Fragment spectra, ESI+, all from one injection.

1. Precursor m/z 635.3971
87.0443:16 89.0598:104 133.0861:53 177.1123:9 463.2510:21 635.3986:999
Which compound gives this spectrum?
Fragments with one fitting formula: 89.0598 C4H9O2+, 87.0443 C4H7O2+. Commonly read as 89.0598 (polyethylene glycol unit), though other structures fit. Formula candidates: C30H60NaO12+, score 0.18. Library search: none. tR 359 s.

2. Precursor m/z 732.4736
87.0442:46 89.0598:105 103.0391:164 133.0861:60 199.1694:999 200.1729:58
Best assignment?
[M+NH4]+ of C34H66O15; best candidate, uncertain: CCCCCCCCCC(=O)OCCOCCOCCOCCOCCOCCOCCOCCOCCOCCOCCOCC(=O)O. Likely class: Carboxylic acids and derivatives. tR 363 s.
Assigned peaks: 87.0442: C4H7O2+; 89.0598: C4H9O2+; 103.0391: C4H7O3+; 199.1694: C12H23O2+
Possible structures for C34H66O15 [M+NH4]+ (probability): CCCCCCCCCC(=O)OCCOCCOCCOCCOCCOCCOCCOCCOCCOCCOCCOCC(=O)O 56%; CCCCCCCCCC(=O)OCCOC(=O)COCCOCCOCCOCCOCCOCCOCCOCCOCCOCCO (in silico) 5%; other 39%

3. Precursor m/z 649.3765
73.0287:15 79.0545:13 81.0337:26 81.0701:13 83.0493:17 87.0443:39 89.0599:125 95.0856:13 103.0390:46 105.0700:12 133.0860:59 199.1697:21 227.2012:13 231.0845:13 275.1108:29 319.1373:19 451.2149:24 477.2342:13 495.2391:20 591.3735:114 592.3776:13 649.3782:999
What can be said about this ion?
[M+Na]+ of C30H58O13; best candidate, uncertain: CCCCCCCCCC(=O)OCCOCCOCCOCCOCCOCCOCCOCCOCCOCC(=O)O. tR 363 s.
Assigned peaks: 73.0287: C3H5O2+; 79.0545: C6H7+; 81.0337: C5H5O+; 81.0701: C6H9+; 83.0493: C5H7O+; 87.0443: C4H7O2+; 89.0599: C4H9O2+; 95.0856: C7H11+; 103.0390: C4H7O3+; 105.0700: C8H9+; 199.1697: C12H23O2+; 227.2012: C14H27O2+; 231.0845: C8H16NaO6+; 275.1108: C10H20NaO7+; 319.1373: C12H24NaO8+; 451.2149: C18H36NaO11+; 649.3782: C30H58NaO13+ (precursor)
Possible structures for C30H58O13 [M+Na]+ (probability): CCCCCCCCCC(=O)OCCOCCOCCOCCOCCOCCOCCOCCOCCOCC(=O)O 69%; other 31%

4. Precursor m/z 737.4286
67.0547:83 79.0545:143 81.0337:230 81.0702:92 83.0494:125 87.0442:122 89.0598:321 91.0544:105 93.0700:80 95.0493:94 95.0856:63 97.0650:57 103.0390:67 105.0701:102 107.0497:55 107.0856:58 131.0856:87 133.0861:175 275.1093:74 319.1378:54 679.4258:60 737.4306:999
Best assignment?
[M+Na]+ of C34H66O15; best candidate, uncertain: CCCCCCCCCC(=O)OCCOCCOCCOCCOCCOCCOCCOCCOCCOCCOCCOCC(=O)O. tR 362 s.
Assigned peaks: 67.0547: C5H7+; 79.0545: C6H7+; 81.0337: C5H5O+; 81.0702: C6H9+; 83.0494: C5H7O+; 87.0442: C4H7O2+; 89.0598: C4H9O2+; 91.0544: C7H7+; 93.0700: C7H9+; 95.0493: C6H7O+; 95.0856: C7H11+; 97.0650: C6H9O+; 103.0390: C4H7O3+; 105.0701: C8H9+; 107.0497: C7H7O+; 107.0856: C8H11+; 275.1093: C10H20NaO7+; 737.4306: C34H66NaO15+ (precursor)
Possible structures for C34H66O15 [M+Na]+ (probability): CCCCCCCCCC(=O)OCCOCCOCCOCCOCCOCCOCCOCCOCCOCCOCCOCC(=O)O 57%; other 43%

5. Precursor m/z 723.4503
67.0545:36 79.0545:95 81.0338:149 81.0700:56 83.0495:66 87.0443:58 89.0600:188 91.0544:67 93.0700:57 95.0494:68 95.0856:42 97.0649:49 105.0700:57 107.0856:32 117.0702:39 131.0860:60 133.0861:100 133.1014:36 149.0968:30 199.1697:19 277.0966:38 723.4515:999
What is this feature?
[M+Na]+ of C34H68O14; best candidate, uncertain: CCCCCCCCCC(=O)OCCOCCOCCOCCOCCOCCOCCOCCOCCOCCOCCOCCO. Another ion of the same compound would help confirm this. tR 361 s.
Assigned peaks: 67.0545: C5H7+; 79.0545: C6H7+; 81.0338: C5H5O+; 81.0700: C6H9+; 83.0495: C5H7O+; 87.0443: C4H7O2+; 89.0600: C4H9O2+; 91.0544: C7H7+; 93.0700: C7H9+; 95.0494: C6H7O+; 95.0856: C7H11+; 97.0649: C6H9O+; 105.0700: C8H9+; 107.0856: C8H11+; 117.0702: C9H9+; 149.0968: C10H13O+; 199.1697: C12H23O2+; 723.4515: C34H68NaO14+ (precursor)

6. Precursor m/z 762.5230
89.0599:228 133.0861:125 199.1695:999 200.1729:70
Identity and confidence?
Likely CCCCCCCCCC(=O)OCCOCCOCCOCCOCCOCCOCCOCCOCCOCCOCCOCCOCCO (C36H72O15, [M+NH4]+). tR 361 s.
Assigned peaks: 89.0599: C4H9O2+ from *CCOCCO; 199.1695: C12H23O2+ from *CCOC(=O)CCCCCCCCC
Possible structures for C36H72O15 [M+NH4]+ (probability): CCCCCCCCCC(=O)OCCOCCOCCOCCOCCOCCOCCOCCOCCOCCOCCOCCOCCO 71%; other 29%

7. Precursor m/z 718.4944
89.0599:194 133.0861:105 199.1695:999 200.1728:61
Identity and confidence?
[M+NH4]+ of C34H68O14; best candidate, uncertain: CCCCCCCCCC(=O)OCCOCCOCCOCCOCCOCCOCCOCCOCCOCCOCCOCCO. tR 359 s.
Assigned peaks: 89.0599: C4H9O2+; 199.1695: C12H23O2+
Possible structures for C34H68O14 [M+NH4]+ (probability): CCCCCCCCCC(=O)OCCOCCOCCOCCOCCOCCOCCOCCOCCOCCOCCOCCO 62%; other 38%

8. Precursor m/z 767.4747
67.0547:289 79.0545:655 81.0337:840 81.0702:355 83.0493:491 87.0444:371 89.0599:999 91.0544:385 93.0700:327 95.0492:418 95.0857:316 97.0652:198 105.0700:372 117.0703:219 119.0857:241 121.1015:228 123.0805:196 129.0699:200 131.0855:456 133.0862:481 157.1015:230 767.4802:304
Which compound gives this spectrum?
Ion C36H72NaO15+, likely [M+Na]+ of C36H72O15; structure open. Another ion of the same compound would help confirm this. tR 362 s.
Assigned peaks: 67.0547: C5H7+; 79.0545: C6H7+; 81.0337: C5H5O+; 81.0702: C6H9+; 83.0493: C5H7O+; 87.0444: C4H7O2+; 89.0599: C4H9O2+; 91.0544: C7H7+; 93.0700: C7H9+; 95.0492: C6H7O+; 95.0857: C7H11+; 97.0652: C6H9O+; 105.0700: C8H9+; 117.0703: C9H9+; 119.0857: C9H11+; 121.1015: C9H13+; 123.0805: C8H11O+; 129.0699: C10H9+; 157.1015: C12H13+; 767.4802: C36H72NaO15+ (precursor)

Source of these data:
Mass spectrometer: Q Exactive
Sample metadata: method: C18 RP-UHPLC Q Exactive positive; run type: blank
Data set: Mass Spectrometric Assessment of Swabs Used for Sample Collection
